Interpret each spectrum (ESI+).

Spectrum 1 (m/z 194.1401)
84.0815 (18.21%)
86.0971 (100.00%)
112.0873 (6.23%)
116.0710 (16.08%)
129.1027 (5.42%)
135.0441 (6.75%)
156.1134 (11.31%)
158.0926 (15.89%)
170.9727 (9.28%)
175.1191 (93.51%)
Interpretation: Low-mass fragments fit 129.1027 C6H13N2O+, 112.0873 C5H10N3+, 86.0971 C5H12N+. Possible markers: 86.0971 (leucine or isoleucine immonium). Retention 42 s.

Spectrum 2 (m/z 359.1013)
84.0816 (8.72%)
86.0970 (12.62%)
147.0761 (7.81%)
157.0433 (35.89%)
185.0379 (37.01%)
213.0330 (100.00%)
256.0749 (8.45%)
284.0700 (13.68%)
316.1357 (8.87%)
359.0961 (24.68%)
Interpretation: Neutral losses: C2H5NO2 to 284.0700. Low-mass fragments fit 147.0761 C5H11N2O3+, 86.0970 C5H12N+, 84.0816 C5H10N+. Candidate ion formulas, none certain: C13H19N4O6S+ (score 0.11, explains 86%). Retention 43 s.

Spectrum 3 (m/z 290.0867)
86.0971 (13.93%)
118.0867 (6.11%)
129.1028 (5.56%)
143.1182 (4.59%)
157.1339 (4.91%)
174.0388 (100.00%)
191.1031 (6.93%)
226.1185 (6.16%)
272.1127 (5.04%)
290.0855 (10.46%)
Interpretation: Tentative composition C10H13N5NaO4+. A better scan would help confirm this. (p = 0.73). Retention 45 s.
Structure candidates for C10H13N5O4 [M+Na]+, most likely first: 2'-Deoxyguanosine, N=c1nc(O)c2ncn(C3CC(O)C(CO)O3)c2[nH]1, p=24%; something else, p=76%
Peak assignments: 174.0388 = C5H5N5NaO+ (C5H8O3 lost); 290.0855 = C10H13N5NaO4+ (precursor)

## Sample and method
Source: Mus musculus
Acquired on: Q Exactive
Preparation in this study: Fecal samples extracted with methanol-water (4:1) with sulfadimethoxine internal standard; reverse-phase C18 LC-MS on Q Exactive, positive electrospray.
Time: day 75
Treatment: iron-deficient diet
Health: healthy
Method: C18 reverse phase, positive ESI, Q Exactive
Extract: methanol-water (4:1)
Material: feces
Study: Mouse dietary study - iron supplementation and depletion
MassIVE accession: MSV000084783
